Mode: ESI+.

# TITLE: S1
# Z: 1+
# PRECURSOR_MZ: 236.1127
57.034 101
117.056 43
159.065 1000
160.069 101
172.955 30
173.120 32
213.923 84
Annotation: Likely triacetin, CC(=O)OCC(COC(C)=O)OC(C)=O (C9H14O6, [M+NH4]+). Estimated probability 0.74. Retention 2.6 min.
Fragment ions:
- 57.034 C3H5O+
- 159.065 C7H11O4+
Possible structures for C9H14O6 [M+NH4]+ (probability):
- triacetin, CC(=O)OCC(COC(C)=O)OC(C)=O 0.74
- 1,1-diacetyloxypropan-2-yl acetate, CC(=O)OC(C)C(OC(C)=O)OC(C)=O 0.09
- 2,2-diacetyloxypropyl acetate, CC(=O)OCC(C)(OC(C)=O)OC(C)=O 0.04
- not listed 0.13

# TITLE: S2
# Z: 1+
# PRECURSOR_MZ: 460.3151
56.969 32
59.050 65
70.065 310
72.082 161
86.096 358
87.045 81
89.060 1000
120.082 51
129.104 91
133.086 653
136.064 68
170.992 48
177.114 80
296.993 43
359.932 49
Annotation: Best ion formula, uncertain: C20H46NO10+. Likely class: Organooxygen compounds. Estimated probability 0.88. Retention 2.6 min.
Fragment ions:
- 59.050 C3H7O+
- 87.045 C4H7O2+
- 89.060 C4H9O2+
- 133.086 C6H13O3+

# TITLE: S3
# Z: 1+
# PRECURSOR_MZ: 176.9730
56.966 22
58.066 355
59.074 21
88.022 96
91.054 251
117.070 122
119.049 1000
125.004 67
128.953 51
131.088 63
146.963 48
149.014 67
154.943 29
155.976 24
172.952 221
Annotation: Formula: undetermined. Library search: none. Retention 2.6 min.

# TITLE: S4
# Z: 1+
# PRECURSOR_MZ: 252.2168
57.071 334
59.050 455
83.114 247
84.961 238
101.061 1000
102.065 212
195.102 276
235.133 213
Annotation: Formula: undetermined. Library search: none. Retention 2.8 min.

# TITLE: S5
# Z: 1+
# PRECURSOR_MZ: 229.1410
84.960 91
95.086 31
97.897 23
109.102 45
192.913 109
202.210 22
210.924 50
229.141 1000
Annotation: The ion is C10H22NaO4+. Another ion of the same compound would help confirm this. Retention 2.8 min.

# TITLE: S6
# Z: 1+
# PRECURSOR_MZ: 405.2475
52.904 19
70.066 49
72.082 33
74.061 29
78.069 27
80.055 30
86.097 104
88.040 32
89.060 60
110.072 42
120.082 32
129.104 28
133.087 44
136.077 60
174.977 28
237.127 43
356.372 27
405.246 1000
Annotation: Small ions: 136.077 C8H10NO+, 129.104 C6H13N2O+, 120.082 C8H10N+, 89.060 C4H9O2+, 88.040 C3H6NO2+, 86.097 C5H12N+, 74.061 C3H8NO+, 72.082 C4H10N+, 70.066 C4H8N+. Often a marker: 136.077 (tyrosine immonium), 120.082 (phenylalanine immonium), 89.060 (polyethylene glycol unit); isomers are possible. Formula: undetermined. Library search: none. Retention 2.8 min.

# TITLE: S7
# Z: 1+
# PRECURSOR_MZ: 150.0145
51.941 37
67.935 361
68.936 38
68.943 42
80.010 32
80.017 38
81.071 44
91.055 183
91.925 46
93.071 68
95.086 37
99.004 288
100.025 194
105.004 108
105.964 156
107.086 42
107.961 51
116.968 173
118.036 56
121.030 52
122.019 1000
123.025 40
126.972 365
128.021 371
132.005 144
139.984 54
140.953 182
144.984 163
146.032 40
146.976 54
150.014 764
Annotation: Precursor loses CO to 122.019. Formula: undetermined. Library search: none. Retention 2.9 min.

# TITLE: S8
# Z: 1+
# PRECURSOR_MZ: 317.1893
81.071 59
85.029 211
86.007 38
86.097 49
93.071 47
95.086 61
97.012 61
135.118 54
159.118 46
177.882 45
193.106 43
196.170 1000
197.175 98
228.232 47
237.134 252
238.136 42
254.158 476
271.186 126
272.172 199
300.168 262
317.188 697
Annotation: C15H29N2O3S+; most likely C15H28N2O3S as [M+H]+. No structure assigned. Likely class: Carboxylic acids and derivatives. Estimated probability 0.75. Retention 3.0 min.
Fragment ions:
- 81.071 C6H9+
- 85.029 C4H5O2+
- 86.097 C5H12N+
- 93.071 C7H9+
- 95.086 C7H11+
- 97.012 C5H5S+
- 196.170 C12H22NO+
- 254.158 C14H24NOS+
- 271.186 C14H27N2OS+
- 317.188 C15H29N2O3S+ (precursor)

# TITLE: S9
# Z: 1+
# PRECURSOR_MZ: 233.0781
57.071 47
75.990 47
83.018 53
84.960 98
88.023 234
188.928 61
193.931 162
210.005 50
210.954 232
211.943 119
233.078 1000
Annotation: The ion is C11H14NaO4+. Another ion of the same compound would help confirm this. Retention 3.0 min.

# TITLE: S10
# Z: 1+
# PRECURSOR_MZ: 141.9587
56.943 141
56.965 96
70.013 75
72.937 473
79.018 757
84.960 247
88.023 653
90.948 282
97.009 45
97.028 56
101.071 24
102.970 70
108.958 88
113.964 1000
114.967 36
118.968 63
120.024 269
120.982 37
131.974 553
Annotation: Likely inorganic or metal-containing ion. Estimated probability 0.80. Retention 3.0 min.

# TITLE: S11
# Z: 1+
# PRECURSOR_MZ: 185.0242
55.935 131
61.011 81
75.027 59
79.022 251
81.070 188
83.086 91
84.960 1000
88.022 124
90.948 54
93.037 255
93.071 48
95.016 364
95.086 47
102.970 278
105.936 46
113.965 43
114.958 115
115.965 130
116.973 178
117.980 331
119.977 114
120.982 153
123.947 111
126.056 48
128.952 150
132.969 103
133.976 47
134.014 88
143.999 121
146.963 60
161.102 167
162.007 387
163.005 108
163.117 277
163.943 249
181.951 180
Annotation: Formula: undetermined. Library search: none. Retention 3.0 min.

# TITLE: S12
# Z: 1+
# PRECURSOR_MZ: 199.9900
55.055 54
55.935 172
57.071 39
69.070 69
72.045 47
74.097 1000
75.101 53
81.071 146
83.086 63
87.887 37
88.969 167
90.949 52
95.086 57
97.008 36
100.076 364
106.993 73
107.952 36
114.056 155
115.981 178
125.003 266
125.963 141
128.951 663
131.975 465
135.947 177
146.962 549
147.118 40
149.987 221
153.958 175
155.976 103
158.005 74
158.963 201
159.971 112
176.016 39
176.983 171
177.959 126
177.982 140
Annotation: Likely inorganic or metal-containing ion. Estimated probability 0.80. Retention 3.2 min.

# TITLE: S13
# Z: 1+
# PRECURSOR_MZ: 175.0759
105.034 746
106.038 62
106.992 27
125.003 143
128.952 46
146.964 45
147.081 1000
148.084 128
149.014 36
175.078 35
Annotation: Likely 4-Benzoylbutyric acid, O=C(O)CCCC(=O)c1ccccc1 (C11H12O3, [M+H-H2O]+). Estimated probability 0.72. Retention 3.2 min.
Fragment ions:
- 105.034 C7H5O+ benzoyl
- 147.081 C10H11O+
Possible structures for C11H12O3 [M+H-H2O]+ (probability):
- 4-Benzoylbutyric acid, O=C(O)CCCC(=O)c1ccccc1 0.72
- not listed 0.28

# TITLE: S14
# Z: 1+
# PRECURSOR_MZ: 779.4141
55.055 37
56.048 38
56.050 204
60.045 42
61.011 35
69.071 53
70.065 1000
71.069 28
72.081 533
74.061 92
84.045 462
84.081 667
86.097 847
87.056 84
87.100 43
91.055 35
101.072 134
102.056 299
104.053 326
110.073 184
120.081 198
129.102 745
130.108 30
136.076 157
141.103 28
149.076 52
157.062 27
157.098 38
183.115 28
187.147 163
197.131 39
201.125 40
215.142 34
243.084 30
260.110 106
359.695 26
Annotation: Small ions: 136.076 C8H10NO+, 120.081 C8H10N+, 102.056 C4H8NO2+, 101.072 C4H9N2O+, 87.056 C3H7N2O+, 86.097 C5H12N+, 84.081 C5H10N+, 84.045 C4H6NO+, 74.061 C3H8NO+, 72.081 C4H10N+, 70.065 C4H8N+, 69.071 C5H9+, 56.050 C3H6N+. Often a marker: 136.076 (tyrosine immonium), 120.081 (phenylalanine immonium), 86.097 (leucine or isoleucine immonium); isomers are possible. Formula: undetermined. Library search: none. Retention 3.2 min.

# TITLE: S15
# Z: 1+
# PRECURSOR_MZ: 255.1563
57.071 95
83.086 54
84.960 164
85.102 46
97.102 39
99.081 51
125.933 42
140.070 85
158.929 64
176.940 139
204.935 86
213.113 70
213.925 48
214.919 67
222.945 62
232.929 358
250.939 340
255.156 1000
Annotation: The ion is C12H24NaO4+. Another ion of the same compound would help confirm this. Some main peaks are unassigned, so the spectrum may be mixed. Retention 3.3 min.

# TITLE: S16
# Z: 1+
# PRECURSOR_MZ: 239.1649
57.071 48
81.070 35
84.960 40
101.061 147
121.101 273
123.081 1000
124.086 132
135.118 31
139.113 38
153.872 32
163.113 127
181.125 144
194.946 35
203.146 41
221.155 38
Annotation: Formula candidates: C14H23O3+ 0.88. Assuming C14H23O3+: peaks explained: 123.081 C8H11O+, 121.101 C9H13+, 57.071 C4H9+. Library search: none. Retention 3.5 min.

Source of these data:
Organism: Mus musculus
Instrument: Q-Exactive
Preparation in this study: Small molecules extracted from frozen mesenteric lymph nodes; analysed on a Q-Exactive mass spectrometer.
Genotype: LDLR knockout
Time: 6 weeks
Treatment: room air control
Medium: high-fat diet
Material: mesenteric lymph node
Latitude and longitude as deposited: 32.84 N, 117.26 W
Data set: Mouse Mesenteric Lymph Node Metabolites
